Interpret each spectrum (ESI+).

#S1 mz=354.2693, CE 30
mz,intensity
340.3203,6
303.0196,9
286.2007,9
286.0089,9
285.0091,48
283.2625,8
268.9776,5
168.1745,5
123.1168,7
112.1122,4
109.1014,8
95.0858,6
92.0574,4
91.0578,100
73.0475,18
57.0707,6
Small ions: 109.1014 C8H13+, 95.0858 C7H11+. No formula scored well. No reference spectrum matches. The spectrum may be mixed. Elutes at 11.6 min.

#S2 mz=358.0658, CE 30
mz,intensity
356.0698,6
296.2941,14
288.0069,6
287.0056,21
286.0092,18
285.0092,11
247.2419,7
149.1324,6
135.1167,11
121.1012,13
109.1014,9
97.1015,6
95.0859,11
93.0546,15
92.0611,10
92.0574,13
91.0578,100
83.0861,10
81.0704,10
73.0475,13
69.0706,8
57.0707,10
Small ions: 149.1324 C11H17+, 135.1167 C10H15+, 121.1012 C9H13+, 109.1014 C8H13+, 97.1015 C7H13+, 95.0859 C7H11+, 93.0546 C3H9O3+, 83.0861 C6H11+, 81.0704 C6H9+, 69.0706 C5H9+. No formula scored well. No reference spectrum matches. The spectrum may be mixed. Elutes at 11.7 min.

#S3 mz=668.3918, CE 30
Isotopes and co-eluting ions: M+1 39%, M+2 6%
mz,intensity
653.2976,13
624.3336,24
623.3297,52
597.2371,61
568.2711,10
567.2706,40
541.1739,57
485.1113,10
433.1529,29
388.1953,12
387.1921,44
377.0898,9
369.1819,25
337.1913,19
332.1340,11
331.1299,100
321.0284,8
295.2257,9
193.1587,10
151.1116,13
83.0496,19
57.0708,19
Small ions: 83.0496 C5H7O+. No formula scored well. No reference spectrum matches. Elutes at 11.7 min.

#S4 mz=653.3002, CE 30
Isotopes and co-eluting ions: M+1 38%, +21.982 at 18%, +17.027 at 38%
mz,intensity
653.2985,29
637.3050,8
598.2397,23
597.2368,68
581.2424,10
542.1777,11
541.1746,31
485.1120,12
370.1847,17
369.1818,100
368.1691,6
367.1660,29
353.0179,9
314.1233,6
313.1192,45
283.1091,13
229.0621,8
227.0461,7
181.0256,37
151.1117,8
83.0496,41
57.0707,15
Best ion formula, uncertain: C33H51O9P2+. (p = 0.54). Elutes at 11.6 min.
Peak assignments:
  57.0707 C4H9+
  83.0496 C5H7O+
  151.1117 C10H15O+
  181.0256 C5H10O5P+
  229.0621 C10H14O4P+
  283.1091 C14H20O4P+
  367.1660 C12H33O8P2+
  485.1120 C21H27O9P2+
  541.1746 C25H35O9P2+
  581.2424 C29H43O8P2+
  597.2368 C29H43O9P2+
  653.2985 precursor

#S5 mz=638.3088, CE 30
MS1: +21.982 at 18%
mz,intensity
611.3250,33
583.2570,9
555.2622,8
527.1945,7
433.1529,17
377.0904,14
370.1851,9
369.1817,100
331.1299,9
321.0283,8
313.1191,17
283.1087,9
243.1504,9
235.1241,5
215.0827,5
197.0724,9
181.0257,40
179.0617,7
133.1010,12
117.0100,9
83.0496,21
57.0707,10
Small ions: 133.1010 C10H13+, 83.0496 C5H7O+. No formula scored well. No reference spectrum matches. Elutes at 11.6 min.

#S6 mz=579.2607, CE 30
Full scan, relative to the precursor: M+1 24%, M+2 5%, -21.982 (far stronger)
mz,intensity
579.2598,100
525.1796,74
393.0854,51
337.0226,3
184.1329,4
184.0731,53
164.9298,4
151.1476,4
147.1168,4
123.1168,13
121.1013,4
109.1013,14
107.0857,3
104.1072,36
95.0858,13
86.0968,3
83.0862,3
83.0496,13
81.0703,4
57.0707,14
Small ions: 147.1168 C11H15+, 121.1013 C9H13+, 109.1013 C8H13+, 104.1072 C5H14NO+, 95.0858 C7H11+, 83.0496 C5H7O+, 81.0703 C6H9+. No formula scored well. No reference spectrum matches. Elutes at 11.6 min.

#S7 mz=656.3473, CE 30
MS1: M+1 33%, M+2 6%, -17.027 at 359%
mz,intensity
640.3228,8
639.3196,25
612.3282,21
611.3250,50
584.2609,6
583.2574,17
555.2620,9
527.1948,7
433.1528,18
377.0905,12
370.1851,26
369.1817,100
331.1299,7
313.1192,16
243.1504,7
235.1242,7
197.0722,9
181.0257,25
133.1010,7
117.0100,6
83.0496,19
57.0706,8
Small ions: 133.1010 C10H13+, 83.0496 C5H7O+. No formula scored well. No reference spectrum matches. Elutes at 11.6 min.

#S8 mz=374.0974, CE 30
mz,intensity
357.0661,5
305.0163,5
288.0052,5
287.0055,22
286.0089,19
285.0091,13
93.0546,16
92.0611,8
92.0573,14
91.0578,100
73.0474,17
Tentative formulas, best first: C15H18F2N3O4S+, score 0.55. If right, neutral C15H17F2N3O4S, [M+H]+. If C15H18F2N3O4S+: peaks explained: 286.0089 C10H6F2N3O3S+, 93.0546 C3H9O3+, 91.0578 C4H11S+. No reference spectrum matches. The spectrum may be mixed. Elutes at 11.7 min.

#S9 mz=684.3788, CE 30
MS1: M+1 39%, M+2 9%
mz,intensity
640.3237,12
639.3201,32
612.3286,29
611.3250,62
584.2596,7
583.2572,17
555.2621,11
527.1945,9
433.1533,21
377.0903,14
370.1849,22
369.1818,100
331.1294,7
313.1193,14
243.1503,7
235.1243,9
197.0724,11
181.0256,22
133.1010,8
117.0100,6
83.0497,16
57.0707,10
Small ions: 133.1010 C10H13+, 83.0497 C5H7O+. No formula scored well. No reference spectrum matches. Elutes at 11.6 min.

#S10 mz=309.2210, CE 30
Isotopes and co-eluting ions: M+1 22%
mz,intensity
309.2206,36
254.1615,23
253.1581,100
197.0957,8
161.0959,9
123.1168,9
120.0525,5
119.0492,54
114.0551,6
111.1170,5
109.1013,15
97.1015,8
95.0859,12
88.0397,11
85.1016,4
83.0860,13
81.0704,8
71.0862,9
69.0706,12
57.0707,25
Best ion formula, uncertain: C22H29O+. This spectrum alone may not be enough to confirm it. Elutes at 11.6 min.

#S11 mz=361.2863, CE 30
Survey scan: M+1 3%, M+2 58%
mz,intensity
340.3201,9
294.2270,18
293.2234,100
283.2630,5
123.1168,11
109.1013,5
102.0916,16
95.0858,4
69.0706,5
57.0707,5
Precursor loses C5H8 to 293.2234. Small ions: 109.1013 C8H13+, 102.0916 C5H12NO+, 69.0706 C5H9+. No formula scored well. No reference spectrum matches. Elutes at 11.7 min.

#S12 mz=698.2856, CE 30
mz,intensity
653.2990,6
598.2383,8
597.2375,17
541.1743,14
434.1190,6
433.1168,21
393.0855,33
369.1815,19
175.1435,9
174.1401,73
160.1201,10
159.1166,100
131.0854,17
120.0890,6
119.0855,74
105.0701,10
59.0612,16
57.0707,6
Small ions: 159.1166 C12H15+, 131.0854 C10H11+, 119.0855 C9H11+, 105.0701 C8H9+. No formula scored well. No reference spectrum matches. The spectrum may be mixed. Elutes at 11.7 min.

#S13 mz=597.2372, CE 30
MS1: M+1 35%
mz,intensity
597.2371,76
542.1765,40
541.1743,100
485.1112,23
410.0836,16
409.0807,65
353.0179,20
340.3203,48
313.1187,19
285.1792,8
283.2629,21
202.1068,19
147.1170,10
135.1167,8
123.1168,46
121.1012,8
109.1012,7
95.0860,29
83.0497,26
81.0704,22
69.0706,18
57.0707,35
Small ions: 147.1170 C11H15+, 135.1167 C10H15+, 121.1012 C9H13+, 109.1012 C8H13+, 95.0860 C7H11+, 83.0497 C5H7O+, 81.0704 C6H9+, 69.0706 C5H9+. No formula scored well. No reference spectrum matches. Elutes at 11.6 min.

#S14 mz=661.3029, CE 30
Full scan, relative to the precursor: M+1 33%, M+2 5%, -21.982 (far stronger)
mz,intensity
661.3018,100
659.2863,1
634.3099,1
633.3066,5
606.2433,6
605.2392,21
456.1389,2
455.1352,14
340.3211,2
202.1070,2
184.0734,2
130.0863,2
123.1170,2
Small ions: 130.0863 C6H12NO2+. No formula scored well. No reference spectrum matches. Elutes at 11.7 min.

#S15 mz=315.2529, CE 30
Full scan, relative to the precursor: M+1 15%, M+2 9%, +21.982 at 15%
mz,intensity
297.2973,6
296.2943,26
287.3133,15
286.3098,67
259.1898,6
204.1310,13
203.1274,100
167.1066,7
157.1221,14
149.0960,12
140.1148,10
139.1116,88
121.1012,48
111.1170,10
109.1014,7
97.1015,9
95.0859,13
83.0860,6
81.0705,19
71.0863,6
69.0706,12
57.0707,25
[M+H]+ of C18H34O4; probably Dibutyl sebacate, CCCCOC(=O)CCCCCCCCC(=O)OCCCC or a near isomer. Likely class: Fatty Acyls. (p = 0.86). Elutes at 11.7 min.
Chance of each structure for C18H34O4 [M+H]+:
  Dibutyl sebacate, CCCCOC(=O)CCCCCCCCC(=O)OCCCC: 0.42
  none of these: 0.58
Peak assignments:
  57.0707 C4H9+
  69.0706 C5H9+
  71.0863 C5H11+
  81.0705 C6H9+
  83.0860 C6H11+
  95.0859 C7H11+
  97.1015 C7H13+
  109.1014 C8H13+
  111.1170 C8H15+
  121.1012 C9H13+
  139.1116 C9H15O+
  149.0960 C10H13O+
  157.1221 C9H17O2+
  167.1066 C10H15O2+
  203.1274 C10H19O4+

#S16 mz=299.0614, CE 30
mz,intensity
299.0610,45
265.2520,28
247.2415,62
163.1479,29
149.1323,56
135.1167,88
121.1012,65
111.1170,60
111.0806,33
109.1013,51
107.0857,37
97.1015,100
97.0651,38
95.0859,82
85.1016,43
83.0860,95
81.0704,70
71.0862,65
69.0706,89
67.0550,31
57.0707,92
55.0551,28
Small ions: 97.1015 C7H13+, 97.0651 C6H9O+, 95.0859 C7H11+, 85.1016 C6H13+, 83.0860 C6H11+, 81.0704 C6H9+, 71.0862 C5H11+, 69.0706 C5H9+, 67.0550 C5H7+. No formula scored well. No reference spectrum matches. The spectrum may be mixed. Elutes at 11.6 min.

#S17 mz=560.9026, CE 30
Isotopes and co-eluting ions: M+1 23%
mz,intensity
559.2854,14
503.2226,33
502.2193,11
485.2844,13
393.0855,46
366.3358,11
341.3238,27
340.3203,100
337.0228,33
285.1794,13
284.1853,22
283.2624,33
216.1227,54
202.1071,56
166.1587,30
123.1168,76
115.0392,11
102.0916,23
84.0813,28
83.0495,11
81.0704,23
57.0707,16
Small ions: 166.1587 C11H20N+, 115.0392 C5H7O3+, 102.0916 C5H12NO+, 84.0813 C5H10N+, 83.0495 C5H7O+, 81.0704 C6H9+. No formula scored well. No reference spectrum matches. Elutes at 11.6 min.

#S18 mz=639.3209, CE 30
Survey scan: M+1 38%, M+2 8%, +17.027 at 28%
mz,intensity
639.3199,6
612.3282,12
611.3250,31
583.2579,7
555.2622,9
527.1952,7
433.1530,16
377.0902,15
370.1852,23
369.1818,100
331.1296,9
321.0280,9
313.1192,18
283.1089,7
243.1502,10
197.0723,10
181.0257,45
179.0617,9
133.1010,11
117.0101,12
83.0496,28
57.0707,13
Small ions: 133.1010 C10H13+, 83.0496 C5H7O+. No formula scored well. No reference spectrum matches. Elutes at 11.6 min.

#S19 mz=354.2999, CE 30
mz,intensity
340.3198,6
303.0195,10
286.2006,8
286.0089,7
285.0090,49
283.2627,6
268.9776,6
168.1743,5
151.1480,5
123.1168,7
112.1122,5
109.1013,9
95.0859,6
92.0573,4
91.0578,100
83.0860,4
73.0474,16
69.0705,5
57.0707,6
Best ion formula, uncertain: C21H40NO3+. Another ion of the same compound would help confirm this. Much of the strong signal is not assigned to this ion. The spectrum may be mixed. Elutes at 11.6 min.

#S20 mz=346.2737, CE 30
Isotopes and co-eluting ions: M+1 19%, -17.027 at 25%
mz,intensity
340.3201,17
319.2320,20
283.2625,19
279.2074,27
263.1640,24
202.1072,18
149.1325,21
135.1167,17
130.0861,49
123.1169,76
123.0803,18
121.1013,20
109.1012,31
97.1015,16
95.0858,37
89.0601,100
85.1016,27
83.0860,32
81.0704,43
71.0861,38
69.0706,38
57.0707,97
Best ion formula, uncertain: C22H36NO2+. (p = 0.83). Elutes at 11.7 min.
Peak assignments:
  57.0707 C4H9+
  69.0706 C5H9+
  71.0861 C5H11+
  81.0704 C6H9+
  83.0860 C6H11+
  85.1016 C6H13+
  95.0858 C7H11+
  97.1015 C7H13+
  109.1012 C8H13+
  121.1013 C9H13+
  123.0803 C8H11O+
  130.0861 C6H12NO2+
  135.1167 C10H15+
  149.1325 C11H17+

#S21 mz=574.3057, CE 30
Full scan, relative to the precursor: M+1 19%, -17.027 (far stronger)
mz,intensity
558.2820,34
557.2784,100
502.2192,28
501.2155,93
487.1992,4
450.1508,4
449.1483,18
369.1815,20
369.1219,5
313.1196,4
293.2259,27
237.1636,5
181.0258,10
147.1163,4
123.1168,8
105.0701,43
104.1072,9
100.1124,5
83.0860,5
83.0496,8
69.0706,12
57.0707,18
Small ions: 105.0701 C8H9+, 104.1072 C5H14NO+, 83.0496 C5H7O+, 69.0706 C5H9+. No formula scored well. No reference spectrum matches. Elutes at 11.6 min.

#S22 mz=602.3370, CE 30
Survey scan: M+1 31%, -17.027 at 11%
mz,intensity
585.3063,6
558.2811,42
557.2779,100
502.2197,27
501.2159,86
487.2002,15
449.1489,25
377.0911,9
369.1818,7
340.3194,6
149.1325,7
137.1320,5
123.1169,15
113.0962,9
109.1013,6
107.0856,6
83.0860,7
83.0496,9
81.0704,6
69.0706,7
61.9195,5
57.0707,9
Small ions: 149.1325 C11H17+, 113.0962 C7H13O+, 109.1013 C8H13+, 107.0856 C8H11+, 83.0860 C6H11+, 83.0496 C5H7O+, 81.0704 C6H9+, 69.0706 C5H9+. No formula scored well. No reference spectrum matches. Elutes at 11.7 min.

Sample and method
Source: Cricetulus griseus
Mass spectrometer: Thermo Q Exactive Orbitrap
Material: Golgi membrane from CHO cells
Extract: acidified chloroform/methanol (1:2)
Run details: Golgi membrane sample; chromatography: Reversed phase; ACQUITY BEH C8 column (2.1 × 100 mm, 1.7 µm)
Study: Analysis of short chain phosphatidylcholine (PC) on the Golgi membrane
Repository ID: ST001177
